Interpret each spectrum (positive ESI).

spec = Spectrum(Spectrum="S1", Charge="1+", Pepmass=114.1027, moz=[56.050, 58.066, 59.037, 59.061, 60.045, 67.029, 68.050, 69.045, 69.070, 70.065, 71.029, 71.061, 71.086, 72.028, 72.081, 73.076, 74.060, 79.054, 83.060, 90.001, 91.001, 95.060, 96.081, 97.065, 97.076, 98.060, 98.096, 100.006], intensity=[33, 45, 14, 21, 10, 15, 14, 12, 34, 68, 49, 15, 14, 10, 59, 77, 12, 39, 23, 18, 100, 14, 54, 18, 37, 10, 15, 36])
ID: Composition C5H12N3+; not identified further. RT = 8.3 min

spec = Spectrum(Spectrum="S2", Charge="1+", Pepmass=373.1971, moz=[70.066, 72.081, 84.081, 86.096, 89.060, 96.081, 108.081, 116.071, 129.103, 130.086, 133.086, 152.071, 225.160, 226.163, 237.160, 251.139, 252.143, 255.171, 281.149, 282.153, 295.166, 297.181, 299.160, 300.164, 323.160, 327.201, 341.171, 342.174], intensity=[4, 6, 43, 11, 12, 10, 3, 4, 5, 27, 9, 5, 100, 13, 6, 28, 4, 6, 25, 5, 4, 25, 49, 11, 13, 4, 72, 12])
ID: Best ion formula, uncertain: C17H29N2O7+. RT = 2.2 min.
Peak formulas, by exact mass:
- 72.081 = C4H10N+
- 84.081 = C5H10N+
- 86.096 = C5H12N+
- 89.060 = C4H9O2+
- 96.081 = C6H10N+
- 116.071 = C5H10NO2+
- 129.103 = C6H13N2O+
- 130.086 = C6H12NO2+
- 133.086 = C6H13O3+
- 152.071 = C8H10NO2+
- 225.160 = C12H21N2O2+
- 237.160 = C13H21N2O2+
- 251.139 = C13H19N2O3+
- 255.171 = C13H23N2O3+
- 281.149 = C14H21N2O4+ loss of C3H8O3
- 297.181 = C15H25N2O4+ loss of C2H4O3
- 299.160 = C14H23N2O5+ loss of C3H6O2
- 323.160 = C16H23N2O5+ loss of CH6O2
- 341.171 = C16H25N2O6+ loss of CH4O

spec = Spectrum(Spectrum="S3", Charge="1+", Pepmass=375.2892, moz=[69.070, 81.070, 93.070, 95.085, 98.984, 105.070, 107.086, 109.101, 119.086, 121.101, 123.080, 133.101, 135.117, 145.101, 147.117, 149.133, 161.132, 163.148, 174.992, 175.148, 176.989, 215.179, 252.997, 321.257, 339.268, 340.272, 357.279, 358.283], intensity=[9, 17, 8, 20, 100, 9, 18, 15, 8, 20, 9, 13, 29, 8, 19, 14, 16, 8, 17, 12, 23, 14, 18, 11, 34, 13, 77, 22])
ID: Composition C24H39O3+; not identified further. Class: Steroids and steroid derivatives. RT = 4.6 min.
Peak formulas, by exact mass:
- 69.070 = C5H9+
- 81.070 = C6H9+
- 93.070 = C7H9+
- 95.085 = C7H11+
- 105.070 = C8H9+
- 107.086 = C8H11+
- 109.101 = C8H13+
- 119.086 = C9H11+
- 121.101 = C9H13+
- 123.080 = C8H11O+
- 133.101 = C10H13+
- 135.117 = C10H15+
- 145.101 = C11H13+
- 147.117 = C11H15+
- 149.133 = C11H17+
- 161.132 = C12H17+
- 163.148 = C12H19+
- 175.148 = C13H19+
- 215.179 = C16H23+
- 321.257 = C24H33+ loss of 3 H2O
- 339.268 = C24H35O+ loss of 2 H2O
- 357.279 = C24H37O2+ loss of H2O

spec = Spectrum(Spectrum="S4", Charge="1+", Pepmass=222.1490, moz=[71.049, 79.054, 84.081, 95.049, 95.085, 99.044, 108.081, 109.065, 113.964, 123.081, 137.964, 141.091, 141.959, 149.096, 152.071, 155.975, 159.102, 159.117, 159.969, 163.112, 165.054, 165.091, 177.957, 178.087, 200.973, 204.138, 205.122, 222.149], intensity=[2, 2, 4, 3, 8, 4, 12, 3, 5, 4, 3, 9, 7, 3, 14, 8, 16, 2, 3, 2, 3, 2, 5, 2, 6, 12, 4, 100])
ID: Best ion formula, uncertain: C13H20NO2+. RT = 2.5 min.
Peak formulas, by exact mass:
- 71.049 = C4H7O+
- 79.054 = C6H7+
- 84.081 = C5H10N+
- 95.049 = C6H7O+
- 95.085 = C7H11+
- 99.044 = C5H7O2+
- 108.081 = C7H10N+
- 109.065 = C7H9O+
- 123.081 = C8H11O+ loss of C5H9NO
- 141.091 = C8H13O2+ loss of C5H7N
- 149.096 = C10H13O+ loss of C3H7NO
- 152.071 = C8H10NO2+ loss of C5H10
- 159.117 = C12H15+ loss of CH5NO2
- 163.112 = C11H15O+ loss of C2H5NO
- 165.091 = C10H13O2+ loss of C3H7N
- 178.087 = C10H12NO2+ loss of C3H8
- 204.138 = C13H18NO+ loss of H2O
- 205.122 = C13H17O2+ loss of NH3
- 222.149 = C13H20NO2+ precursor

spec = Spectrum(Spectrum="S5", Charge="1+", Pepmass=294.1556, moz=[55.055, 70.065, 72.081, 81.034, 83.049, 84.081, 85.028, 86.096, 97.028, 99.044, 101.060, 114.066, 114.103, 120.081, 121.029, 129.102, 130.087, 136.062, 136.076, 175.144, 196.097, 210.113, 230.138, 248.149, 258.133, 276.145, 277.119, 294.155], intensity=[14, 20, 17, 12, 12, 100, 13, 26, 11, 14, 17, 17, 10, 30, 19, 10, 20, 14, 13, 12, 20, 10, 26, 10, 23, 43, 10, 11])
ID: Best ion formula, uncertain: C12H24NO7+. This scan alone may not settle the call. RT = 0.5 min.
Peak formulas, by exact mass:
- 55.055 = C4H7+
- 70.065 = C4H8N+
- 72.081 = C4H10N+
- 81.034 = C5H5O+
- 83.049 = C5H7O+
- 84.081 = C5H10N+
- 85.028 = C4H5O2+
- 86.096 = C5H12N+
- 97.028 = C5H5O2+
- 99.044 = C5H7O2+
- 101.060 = C5H9O2+
- 120.081 = C8H10N+
- 121.029 = C7H5O2+
- 130.087 = C6H12NO2+
- 136.076 = C8H10NO+
- 196.097 = C10H14NO3+ loss of C2H10O4
- 210.113 = C11H16NO3+ loss of CH8O4
- 230.138 = C11H20NO4+ loss of CH2O2 + H2O
- 248.149 = C11H22NO5+ loss of CH2O2
- 258.133 = C12H20NO5+ loss of 2 H2O
- 276.145 = C12H22NO6+ loss of H2O
- 294.155 = C12H24NO7+ precursor

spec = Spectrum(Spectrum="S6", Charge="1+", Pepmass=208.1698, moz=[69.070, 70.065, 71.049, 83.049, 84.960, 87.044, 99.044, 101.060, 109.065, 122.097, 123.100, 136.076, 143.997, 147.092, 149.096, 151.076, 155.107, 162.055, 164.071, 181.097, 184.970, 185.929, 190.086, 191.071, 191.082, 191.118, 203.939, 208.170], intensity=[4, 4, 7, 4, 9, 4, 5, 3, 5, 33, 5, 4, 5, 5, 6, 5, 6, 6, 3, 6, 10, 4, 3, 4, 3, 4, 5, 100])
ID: Best ion formula, uncertain: C13H22NO+. RT = 1.3 min

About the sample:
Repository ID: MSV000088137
